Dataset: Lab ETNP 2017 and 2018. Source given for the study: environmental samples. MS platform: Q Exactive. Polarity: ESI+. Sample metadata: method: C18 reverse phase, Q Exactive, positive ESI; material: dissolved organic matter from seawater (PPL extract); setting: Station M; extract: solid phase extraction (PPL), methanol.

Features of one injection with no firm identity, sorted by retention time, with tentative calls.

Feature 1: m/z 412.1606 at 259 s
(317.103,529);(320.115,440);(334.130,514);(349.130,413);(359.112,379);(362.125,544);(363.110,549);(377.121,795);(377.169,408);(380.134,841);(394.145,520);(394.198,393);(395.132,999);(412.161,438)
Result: Ion formula probably C19H26NO9+. Confidence 0.76.
Peak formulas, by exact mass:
- m/z 412.161 C19H26NO9+ precursor
- m/z 380.134 C18H22NO8+ (loss of CH4O)
- m/z 362.125 C18H20NO7+ (loss of CH6O2)
- m/z 359.112 C19H19O7+ (loss of 2 H2O + NH3)
- m/z 334.130 C17H20NO6+ (loss of C2H6O3)
- m/z 320.115 C16H18NO6+ (loss of C3H8O3)
- m/z 317.103 C17H17O6+ (loss of C2H9NO3)

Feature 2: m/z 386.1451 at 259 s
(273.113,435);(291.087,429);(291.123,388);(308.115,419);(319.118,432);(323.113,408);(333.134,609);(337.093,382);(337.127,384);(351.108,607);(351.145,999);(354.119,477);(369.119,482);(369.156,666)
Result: Ion formula C17H24NO9+; adduct and structure open. Confidence 0.98.
Peak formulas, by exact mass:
- m/z 369.119 C17H21O9+ (loss of NH3)
- m/z 354.119 C16H20NO8+ (loss of CH4O)
- m/z 351.108 C17H19O8+ (loss of H2O + NH3)
- m/z 337.093 C16H17O8+ (loss of CH7NO)
- m/z 323.113 C16H19O7+ (loss of CH5NO2)
- m/z 291.123 C16H19O5+ (loss of CH5NO4)
- m/z 291.087 C15H15O6+ (loss of C2H9NO3)
- m/z 273.113 C16H17O4+ (loss of CH7NO5)

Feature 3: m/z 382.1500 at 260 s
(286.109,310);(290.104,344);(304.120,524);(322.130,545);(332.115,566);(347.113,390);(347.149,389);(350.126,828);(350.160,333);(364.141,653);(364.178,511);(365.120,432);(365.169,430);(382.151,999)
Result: Ion formula C18H24NO8+; adduct and structure open. A better scan would help confirm this.

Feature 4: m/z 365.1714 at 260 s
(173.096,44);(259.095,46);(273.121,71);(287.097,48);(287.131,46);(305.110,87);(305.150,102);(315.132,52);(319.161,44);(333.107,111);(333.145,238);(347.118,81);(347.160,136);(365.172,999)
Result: Ion formula probably C18H25N2O6+. A better scan would help confirm this.

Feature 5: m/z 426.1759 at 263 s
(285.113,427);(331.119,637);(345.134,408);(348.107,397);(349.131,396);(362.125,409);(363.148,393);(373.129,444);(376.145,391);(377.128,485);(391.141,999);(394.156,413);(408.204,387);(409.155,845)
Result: Ion formula C20H28NO9+; adduct and structure open.

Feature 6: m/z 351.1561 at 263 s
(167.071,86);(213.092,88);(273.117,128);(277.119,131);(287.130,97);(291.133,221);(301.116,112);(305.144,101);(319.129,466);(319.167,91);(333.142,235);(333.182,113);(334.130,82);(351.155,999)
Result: Ion formula probably C17H23N2O6+. Confidence 0.75.
Peak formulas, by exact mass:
- m/z 351.155 C17H23N2O6+ precursor
- m/z 334.130 C17H20NO6+ (loss of NH3)
- m/z 319.129 C16H19N2O5+ (loss of CH4O)
- m/z 291.133 C15H19N2O4+ (loss of C2H4O2)
- m/z 277.119 C14H17N2O4+ (loss of C3H6O2)
- m/z 213.092 C14H13O2+ (loss of C3H10N2O4)
- m/z 167.071 C9H11O3+ (loss of C8H12N2O3)

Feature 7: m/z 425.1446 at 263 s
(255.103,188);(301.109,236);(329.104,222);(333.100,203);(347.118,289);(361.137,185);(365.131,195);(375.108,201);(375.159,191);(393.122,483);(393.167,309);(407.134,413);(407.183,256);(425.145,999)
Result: Ion formula probably C20H25O10+.

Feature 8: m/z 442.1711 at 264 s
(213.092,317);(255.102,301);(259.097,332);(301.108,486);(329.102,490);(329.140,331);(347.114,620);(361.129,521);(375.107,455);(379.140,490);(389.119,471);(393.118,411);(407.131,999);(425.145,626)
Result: Ion formula C20H28NO10+; adduct and structure open. Confidence 0.98.
Peak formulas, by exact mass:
- m/z 425.145 C20H25O10+ (loss of NH3)
- m/z 393.118 C19H21O9+ (loss of CH7NO)
- m/z 379.140 C19H23O8+ (loss of CH5NO2)
- m/z 375.107 C19H19O8+ (loss of CH9NO2)
- m/z 361.129 C19H21O7+ (loss of CH7NO3)
- m/z 347.114 C18H19O7+ (loss of C2H9NO3)
- m/z 329.140 C19H21O5+ (loss of CH7NO5)
- m/z 329.102 C18H17O6+ (loss of C2H11NO4)
- m/z 301.108 C17H17O5+ (loss of C3H11NO5)
- m/z 259.097 C15H15O4+ (loss of C5H13NO6)
- m/z 213.092 C14H13O2+

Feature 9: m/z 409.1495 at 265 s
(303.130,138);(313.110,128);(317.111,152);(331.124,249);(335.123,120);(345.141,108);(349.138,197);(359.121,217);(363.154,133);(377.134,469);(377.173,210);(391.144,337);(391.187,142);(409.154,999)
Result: No confident formula. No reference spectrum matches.

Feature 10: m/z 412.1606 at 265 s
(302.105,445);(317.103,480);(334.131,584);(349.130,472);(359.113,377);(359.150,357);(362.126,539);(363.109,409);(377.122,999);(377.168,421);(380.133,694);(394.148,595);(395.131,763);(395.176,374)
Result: Ion formula probably C19H26NO9+.

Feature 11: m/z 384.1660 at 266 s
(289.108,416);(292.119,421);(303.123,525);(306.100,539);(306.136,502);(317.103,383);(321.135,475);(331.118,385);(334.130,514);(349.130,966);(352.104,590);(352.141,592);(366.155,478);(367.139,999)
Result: Precursor loses NH3 to 367.139, H2O to 366.155, CH4O to 352.141, H2O + NH3 to 349.130. Formula candidates: C19H30NO3S2+ (81% of fragment height). Top candidate: [M+H]+ of C19H29NO3S2. Assuming C19H30NO3S2+: main product ions: 367.139 C19H27O3S2+, 366.155 C19H28NO2S2+, 352.141 C18H26NO2S2+, 349.130 C19H25O2S2+, 334.130 C18H24NOS2+, 331.118 C19H23OS2+, 321.135 C18H25OS2+, 317.103 C18H21OS2+, 306.136 C17H24NS2+, 306.100 C16H20NOS2+, 303.123 C18H23S2+, 292.119 C16H22NS2+, 289.108 C17H21S2+. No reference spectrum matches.

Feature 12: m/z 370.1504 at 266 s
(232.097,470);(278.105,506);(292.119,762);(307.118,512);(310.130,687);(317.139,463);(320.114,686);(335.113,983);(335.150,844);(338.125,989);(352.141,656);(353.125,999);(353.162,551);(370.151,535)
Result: Ion formula C17H24NO8+; adduct and structure open. Confidence 0.99.
Peak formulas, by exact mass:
- m/z 370.151 C17H24NO8+ precursor
- m/z 338.125 C16H20NO7+ (loss of CH4O)
- m/z 335.113 C17H19O7+ (loss of H2O + NH3)
- m/z 320.114 C16H18NO6+ (loss of CH6O2)
- m/z 310.130 C15H20NO6+ (loss of C2H4O2)
- m/z 307.118 C16H19O6+ (loss of CH5NO2)
- m/z 292.119 C15H18NO5+ (loss of C2H6O3)
- m/z 232.097 C13H14NO3+ (loss of C4H10O5)

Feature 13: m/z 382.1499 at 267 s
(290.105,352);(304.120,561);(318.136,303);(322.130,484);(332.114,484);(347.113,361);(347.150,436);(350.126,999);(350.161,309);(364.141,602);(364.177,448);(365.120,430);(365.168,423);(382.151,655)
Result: Ion formula C18H24NO8+; adduct and structure open. A better scan would help confirm this.

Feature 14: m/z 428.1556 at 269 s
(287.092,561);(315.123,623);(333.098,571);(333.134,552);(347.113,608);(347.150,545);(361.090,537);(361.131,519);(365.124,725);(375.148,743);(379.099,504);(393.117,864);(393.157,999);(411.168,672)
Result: Ion formula C19H26NO10+; adduct and structure open. Confidence 0.99.
Peak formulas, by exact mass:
- m/z 393.117 C19H21O9+ (loss of H2O + NH3)
- m/z 365.124 C18H21O8+ (loss of CH5NO2)
- m/z 347.113 C18H19O7+ (loss of CH7NO3)
- m/z 333.134 C18H21O6+ (loss of CH5NO4)
- m/z 333.098 C17H17O7+ (loss of C2H9NO3)
- m/z 315.123 C18H19O5+ (loss of CH7NO5)
- m/z 287.092 C16H15O5+ (loss of C3H11NO5)

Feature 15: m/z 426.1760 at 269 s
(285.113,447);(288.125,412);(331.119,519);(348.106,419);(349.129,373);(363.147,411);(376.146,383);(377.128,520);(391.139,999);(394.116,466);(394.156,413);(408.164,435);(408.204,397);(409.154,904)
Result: Ion formula probably C20H28NO9+. This ion alone may not settle the call.

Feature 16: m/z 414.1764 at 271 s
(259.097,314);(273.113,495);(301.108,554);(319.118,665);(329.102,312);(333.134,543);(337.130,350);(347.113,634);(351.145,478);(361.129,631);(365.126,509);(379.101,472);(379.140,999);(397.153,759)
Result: Precursor loses H2O + NH3 to 379.140. No confident formula. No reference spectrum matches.

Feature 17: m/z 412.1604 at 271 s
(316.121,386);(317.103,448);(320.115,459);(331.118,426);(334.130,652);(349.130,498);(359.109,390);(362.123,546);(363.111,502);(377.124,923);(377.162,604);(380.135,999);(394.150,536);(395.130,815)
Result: Ion formula probably C19H26NO9+. Confidence 0.76.
Peak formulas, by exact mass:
- m/z 394.150 C19H24NO8+ (loss of H2O)
- m/z 380.135 C18H22NO8+ (loss of CH4O)
- m/z 377.124 C19H21O8+ (loss of H2O + NH3)
- m/z 362.123 C18H20NO7+ (loss of CH6O2)
- m/z 349.130 C18H21O7+ (loss of CH5NO2)
- m/z 334.130 C17H20NO6+ (loss of C2H6O3)
- m/z 331.118 C18H19O6+ (loss of CH7NO3)
- m/z 320.115 C16H18NO6+ (loss of C3H8O3)
- m/z 317.103 C17H17O6+ (loss of C2H9NO3)

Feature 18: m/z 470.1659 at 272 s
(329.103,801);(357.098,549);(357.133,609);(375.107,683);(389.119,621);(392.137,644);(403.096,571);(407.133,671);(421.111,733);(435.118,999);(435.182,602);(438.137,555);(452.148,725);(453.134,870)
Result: Ion formula probably C21H28NO11+. Confidence 0.84.
Peak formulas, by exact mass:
- m/z 407.133 C20H23O9+ (loss of CH5NO2)
- m/z 375.107 C19H19O8+ (loss of C2H9NO3)
- m/z 357.133 C20H21O6+ (loss of CH7NO5)
- m/z 357.098 C19H17O7+ (loss of C2H11NO4)
- m/z 329.103 C18H17O6+ (loss of C3H11NO5)

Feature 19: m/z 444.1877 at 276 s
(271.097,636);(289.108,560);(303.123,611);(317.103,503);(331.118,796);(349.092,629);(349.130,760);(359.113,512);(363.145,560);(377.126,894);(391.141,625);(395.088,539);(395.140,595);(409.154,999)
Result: Likely formula C20H26O10 ([M+NH4]+, ion C20H30NO10+). Confidence 0.98.
Peak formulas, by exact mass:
- m/z 363.145 C19H23O7+ (loss of CH7NO3)
- m/z 359.113 C19H19O7+ (loss of CH11NO3)
- m/z 349.130 C18H21O7+ (loss of C2H9NO3)
- m/z 349.092 C17H17O8+ (loss of C3H13NO2)
- m/z 331.118 C18H19O6+ (loss of C2H11NO4)
- m/z 317.103 C17H17O6+ (loss of C3H13NO4)
- m/z 303.123 C17H19O5+ (loss of C3H11NO5)

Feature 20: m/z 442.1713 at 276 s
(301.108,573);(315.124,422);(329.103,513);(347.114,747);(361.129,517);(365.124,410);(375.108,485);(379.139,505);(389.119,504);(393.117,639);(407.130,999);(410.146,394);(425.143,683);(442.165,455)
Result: Ion formula C20H28NO10+; adduct and structure open. Confidence 1.00.
Peak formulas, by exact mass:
- m/z 410.146 C19H24NO9+ (loss of CH4O)
- m/z 393.117 C19H21O9+ (loss of CH7NO)
- m/z 379.139 C19H23O8+ (loss of CH5NO2)
- m/z 375.108 C19H19O8+ (loss of CH9NO2)
- m/z 365.124 C18H21O8+ (loss of C2H7NO2)
- m/z 361.129 C19H21O7+ (loss of CH7NO3)
- m/z 347.114 C18H19O7+ (loss of C2H9NO3)
- m/z 329.103 C18H17O6+ (loss of C2H11NO4)
- m/z 315.124 C18H19O5+ (loss of C2H9NO5)
- m/z 301.108 C17H17O5+ (loss of C3H11NO5)

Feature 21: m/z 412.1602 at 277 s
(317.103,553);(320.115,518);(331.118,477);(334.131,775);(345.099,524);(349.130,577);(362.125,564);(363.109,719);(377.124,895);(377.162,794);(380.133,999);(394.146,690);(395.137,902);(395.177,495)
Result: Ion formula probably C19H26NO9+. Confidence 0.76.
Peak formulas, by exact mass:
- m/z 377.124 C19H21O8+ (loss of H2O + NH3)
- m/z 363.109 C18H19O8+ (loss of CH7NO)
- m/z 362.125 C18H20NO7+ (loss of CH6O2)
- m/z 349.130 C18H21O7+ (loss of CH5NO2)
- m/z 345.099 C18H17O7+ (loss of CH9NO2)
- m/z 331.118 C18H19O6+ (loss of CH7NO3)
- m/z 320.115 C16H18NO6+ (loss of C3H8O3)
- m/z 317.103 C17H17O6+ (loss of C2H9NO3)

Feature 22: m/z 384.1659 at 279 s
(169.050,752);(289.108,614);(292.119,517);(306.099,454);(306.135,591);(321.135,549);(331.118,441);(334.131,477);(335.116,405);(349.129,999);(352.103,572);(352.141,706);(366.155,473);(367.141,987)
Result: Precursor loses H2O to 366.155, H2O + NH3 to 349.129. By mass alone: 169.050 C8H9O4+. No confident formula. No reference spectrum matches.

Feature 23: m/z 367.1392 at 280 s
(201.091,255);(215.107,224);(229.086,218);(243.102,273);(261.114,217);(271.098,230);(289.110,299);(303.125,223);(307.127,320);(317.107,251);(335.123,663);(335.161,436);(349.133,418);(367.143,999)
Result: No confident formula. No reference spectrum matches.

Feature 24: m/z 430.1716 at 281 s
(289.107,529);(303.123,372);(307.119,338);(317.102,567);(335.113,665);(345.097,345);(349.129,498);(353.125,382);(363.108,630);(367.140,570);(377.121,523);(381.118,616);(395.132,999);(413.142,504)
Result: Likely formula C19H24O10 ([M+NH4]+, ion C19H28NO10+). Confidence 0.96.
Peak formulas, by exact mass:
- m/z 381.118 C18H21O9+ (loss of CH7NO)
- m/z 367.140 C18H23O8+ (loss of CH5NO2)
- m/z 363.108 C18H19O8+ (loss of CH9NO2)
- m/z 353.125 C17H21O8+ (loss of C2H7NO2)
- m/z 349.129 C18H21O7+ (loss of CH7NO3)
- m/z 345.097 C18H17O7+ (loss of CH11NO3)
- m/z 335.113 C17H19O7+ (loss of C2H9NO3)
- m/z 317.102 C17H17O6+ (loss of C2H11NO4)
- m/z 307.119 C16H19O6+ (loss of C3H9NO4)
- m/z 303.123 C17H19O5+ (loss of C2H9NO5)
- m/z 289.107 C16H17O5+ (loss of C3H11NO5)

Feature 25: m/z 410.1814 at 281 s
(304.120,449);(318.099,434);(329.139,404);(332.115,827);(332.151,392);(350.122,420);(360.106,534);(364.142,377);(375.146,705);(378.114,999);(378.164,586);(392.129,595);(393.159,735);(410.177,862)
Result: Ion formula C20H28NO8+; adduct and structure open.

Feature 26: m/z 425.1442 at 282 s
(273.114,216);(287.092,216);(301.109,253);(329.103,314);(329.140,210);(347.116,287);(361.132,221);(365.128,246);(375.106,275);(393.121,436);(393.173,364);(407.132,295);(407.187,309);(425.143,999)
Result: Likely formula C20H24O10 ([M+H]+, ion C20H25O10+).

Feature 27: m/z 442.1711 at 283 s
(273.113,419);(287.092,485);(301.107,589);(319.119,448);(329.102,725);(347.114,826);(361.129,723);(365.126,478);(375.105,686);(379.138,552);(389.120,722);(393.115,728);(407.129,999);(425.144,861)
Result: Likely formula C20H24O10 ([M+NH4]+, ion C20H28NO10+). Confidence 0.91.
Peak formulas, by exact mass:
- m/z 425.144 C20H25O10+ (loss of NH3)
- m/z 379.138 C19H23O8+ (loss of CH5NO2)
- m/z 361.129 C19H21O7+ (loss of CH7NO3)
- m/z 347.114 C18H19O7+ (loss of C2H9NO3)
- m/z 329.102 C18H17O6+ (loss of C2H11NO4)
- m/z 319.119 C17H19O6+ (loss of C3H9NO4)
- m/z 301.107 C17H17O5+ (loss of C3H11NO5)
- m/z 273.113 C16H17O4+ (loss of C4H11NO6)

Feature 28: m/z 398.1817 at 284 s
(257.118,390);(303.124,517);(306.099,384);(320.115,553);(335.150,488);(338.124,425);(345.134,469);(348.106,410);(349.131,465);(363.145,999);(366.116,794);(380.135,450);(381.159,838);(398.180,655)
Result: Ion formula C19H28NO8+; adduct and structure open.

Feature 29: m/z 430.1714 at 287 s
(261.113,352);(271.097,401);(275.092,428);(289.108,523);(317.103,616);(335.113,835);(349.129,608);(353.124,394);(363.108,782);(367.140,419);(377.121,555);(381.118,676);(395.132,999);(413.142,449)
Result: Ion formula C19H28NO10+; adduct and structure open. Confidence 1.00.
Peak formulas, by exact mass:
- m/z 381.118 C18H21O9+ (loss of CH7NO)
- m/z 367.140 C18H23O8+ (loss of CH5NO2)
- m/z 363.108 C18H19O8+ (loss of CH9NO2)
- m/z 353.124 C17H21O8+ (loss of C2H7NO2)
- m/z 349.129 C18H21O7+ (loss of CH7NO3)
- m/z 335.113 C17H19O7+ (loss of C2H9NO3)
- m/z 317.103 C17H17O6+ (loss of C2H11NO4)
- m/z 289.108 C16H17O5+ (loss of C3H11NO5)
- m/z 271.097 C16H15O4+ (loss of C3H13NO6)
- m/z 261.113 C15H17O4+ (loss of C4H11NO6)
